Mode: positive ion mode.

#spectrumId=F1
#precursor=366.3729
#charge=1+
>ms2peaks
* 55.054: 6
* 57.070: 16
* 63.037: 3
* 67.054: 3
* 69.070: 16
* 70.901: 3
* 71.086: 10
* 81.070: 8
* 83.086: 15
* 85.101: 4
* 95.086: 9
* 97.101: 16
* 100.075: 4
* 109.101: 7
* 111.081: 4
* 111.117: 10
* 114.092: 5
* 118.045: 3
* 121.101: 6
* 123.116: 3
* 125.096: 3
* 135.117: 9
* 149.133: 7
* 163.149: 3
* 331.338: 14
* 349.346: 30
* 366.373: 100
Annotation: Fragment formulas: 97.101 C7H13+, 69.070 C5H9+. Ion formula C24H48NO+; adduct and structure open. Class: Fatty Acyls. Estimated probability 1.00. tR 20.3 min.

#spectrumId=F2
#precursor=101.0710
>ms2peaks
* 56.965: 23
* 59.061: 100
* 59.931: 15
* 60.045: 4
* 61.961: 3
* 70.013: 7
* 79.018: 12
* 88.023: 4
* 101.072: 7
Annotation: Main product ions: 60.045 C2H6NO+, 59.061 C2H7N2+. Ion C4H9N2O+, likely [M+H]+ of C4H8N2O; structure open. Estimated probability 0.73. tR 20.9 min.

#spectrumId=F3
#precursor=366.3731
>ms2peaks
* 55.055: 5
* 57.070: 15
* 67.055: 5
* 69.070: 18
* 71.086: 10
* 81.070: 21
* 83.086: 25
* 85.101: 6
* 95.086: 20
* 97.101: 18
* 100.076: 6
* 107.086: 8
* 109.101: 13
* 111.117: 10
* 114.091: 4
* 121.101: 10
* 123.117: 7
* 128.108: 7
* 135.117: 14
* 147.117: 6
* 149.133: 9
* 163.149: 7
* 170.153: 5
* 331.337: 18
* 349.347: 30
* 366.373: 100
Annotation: Fragment formulas: 349.347 C24H45O+, 95.086 C7H11+, 83.086 C6H11+, 81.070 C6H9+. Ion C24H48NO+, likely [M+H]+ of C24H47NO; structure open. Estimated probability 0.88. tR 20.5 min.

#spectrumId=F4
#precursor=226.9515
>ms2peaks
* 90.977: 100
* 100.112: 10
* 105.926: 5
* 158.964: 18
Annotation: Reads as inorganic or metal-containing ion. Estimated probability 0.65. tR 20.4 min.

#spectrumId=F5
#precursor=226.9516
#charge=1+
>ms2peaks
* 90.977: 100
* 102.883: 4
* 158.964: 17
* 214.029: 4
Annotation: Reads as inorganic or metal-containing ion. Estimated probability 0.65. tR 20.5 min.

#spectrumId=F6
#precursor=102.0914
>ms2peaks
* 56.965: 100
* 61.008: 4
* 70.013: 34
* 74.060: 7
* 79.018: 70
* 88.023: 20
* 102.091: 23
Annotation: Best ion formula, uncertain: C5H12NO+. This spectrum alone may not be enough to confirm it. Much of the strong signal is not assigned to this ion. tR 20.8 min.

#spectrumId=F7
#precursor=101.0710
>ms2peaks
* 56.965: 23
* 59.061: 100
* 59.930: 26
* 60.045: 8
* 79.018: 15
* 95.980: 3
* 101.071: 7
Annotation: Ion C4H9N2O+, likely [M+H]+ of C4H8N2O; structure open. Estimated probability 0.73. tR 20.8 min.

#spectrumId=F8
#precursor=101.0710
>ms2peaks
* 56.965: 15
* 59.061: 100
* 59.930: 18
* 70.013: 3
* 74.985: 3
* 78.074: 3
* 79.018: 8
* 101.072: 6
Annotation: Ion C4H9N2O+, likely [M+H]+ of C4H8N2O; structure open. Estimated probability 0.73. tR 20.5 min.

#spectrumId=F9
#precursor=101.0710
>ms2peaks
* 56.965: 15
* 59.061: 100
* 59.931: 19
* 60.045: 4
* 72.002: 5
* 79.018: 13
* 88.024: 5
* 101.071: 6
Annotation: Ion C4H9N2O+, likely [M+H]+ of C4H8N2O; structure open. Estimated probability 0.73. tR 20.7 min.

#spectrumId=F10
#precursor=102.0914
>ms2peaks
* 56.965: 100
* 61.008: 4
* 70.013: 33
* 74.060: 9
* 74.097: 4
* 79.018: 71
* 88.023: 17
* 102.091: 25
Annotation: Best ion formula, uncertain: C5H12NO+. May be an in-source fragment. Much of the strong signal is not assigned to this ion. tR 20.4 min.

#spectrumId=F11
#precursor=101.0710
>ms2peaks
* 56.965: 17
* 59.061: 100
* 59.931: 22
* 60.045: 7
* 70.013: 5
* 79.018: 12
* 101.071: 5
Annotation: Assigned ions: 60.045 C2H6NO+, 59.061 C2H7N2+. Ion C4H9N2O+, likely [M+H]+ of C4H8N2O; structure open. Estimated probability 0.73. tR 20.6 min.

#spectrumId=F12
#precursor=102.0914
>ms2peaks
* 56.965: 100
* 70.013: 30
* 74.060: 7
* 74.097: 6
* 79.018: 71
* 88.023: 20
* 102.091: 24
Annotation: Best ion formula, uncertain: C5H12NO+. This spectrum alone may not be enough to confirm it. Much of the strong signal is not assigned to this ion. tR 20.5 min.

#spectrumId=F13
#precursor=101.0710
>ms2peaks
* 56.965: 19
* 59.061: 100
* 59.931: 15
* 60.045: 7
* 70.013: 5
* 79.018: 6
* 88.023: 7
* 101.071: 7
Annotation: Fragments: 60.045 C2H6NO+, 59.061 C2H7N2+. Ion C4H9N2O+, likely [M+H]+ of C4H8N2O; structure open. Estimated probability 0.73. tR 20.4 min.

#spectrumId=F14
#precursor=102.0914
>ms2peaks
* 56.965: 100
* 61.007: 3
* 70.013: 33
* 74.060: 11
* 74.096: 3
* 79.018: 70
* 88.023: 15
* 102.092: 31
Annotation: Best ion formula, uncertain: C5H12NO+. This spectrum alone may not be enough to confirm it. Much of the strong signal is not assigned to this ion. tR 20.9 min.

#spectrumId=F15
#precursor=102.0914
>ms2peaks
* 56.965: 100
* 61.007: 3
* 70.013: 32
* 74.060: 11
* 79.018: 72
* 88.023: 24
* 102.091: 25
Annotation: Best ion formula, uncertain: C5H12NO+. This spectrum alone may not be enough to confirm it. Much of the strong signal is not assigned to this ion. tR 20.8 min.

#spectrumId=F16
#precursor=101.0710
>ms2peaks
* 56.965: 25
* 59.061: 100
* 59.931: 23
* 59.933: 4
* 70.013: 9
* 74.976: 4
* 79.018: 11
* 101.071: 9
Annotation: Ion C4H9N2O+, likely [M+H]+ of C4H8N2O; structure open. Estimated probability 0.73. tR 20.3 min.

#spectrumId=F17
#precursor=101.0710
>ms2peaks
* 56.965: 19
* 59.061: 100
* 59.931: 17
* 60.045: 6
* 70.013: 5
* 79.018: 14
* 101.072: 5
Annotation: Fragment formulas: 60.045 C2H6NO+, 59.061 C2H7N2+. Ion C4H9N2O+, likely [M+H]+ of C4H8N2O; structure open. Estimated probability 0.73. tR 20.5 min.

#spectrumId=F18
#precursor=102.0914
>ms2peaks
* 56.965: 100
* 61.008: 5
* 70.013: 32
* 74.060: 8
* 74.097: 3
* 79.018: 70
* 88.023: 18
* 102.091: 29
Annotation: Best ion formula, uncertain: C5H12NO+. This spectrum alone may not be enough to confirm it. Much of the strong signal is not assigned to this ion. tR 20.7 min.

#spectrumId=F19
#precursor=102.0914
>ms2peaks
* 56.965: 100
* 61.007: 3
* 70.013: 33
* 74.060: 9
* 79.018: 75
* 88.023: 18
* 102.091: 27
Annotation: Best ion formula, uncertain: C5H12NO+. This spectrum alone may not be enough to confirm it. Much of the strong signal is not assigned to this ion. tR 20.6 min.

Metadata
MS platform: Q Exactive HF
Preparation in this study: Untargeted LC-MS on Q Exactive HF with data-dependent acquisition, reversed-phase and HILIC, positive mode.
Run type: pooled QC
Method: reversed-phase LC, positive mode, DDA
Data set: Metabolomics Workbench ST001429 - GNPS MYC regulates ribosome biogenesis and mitochondrial gene expression programs through its interaction with Host Cell Factor-1
Accession: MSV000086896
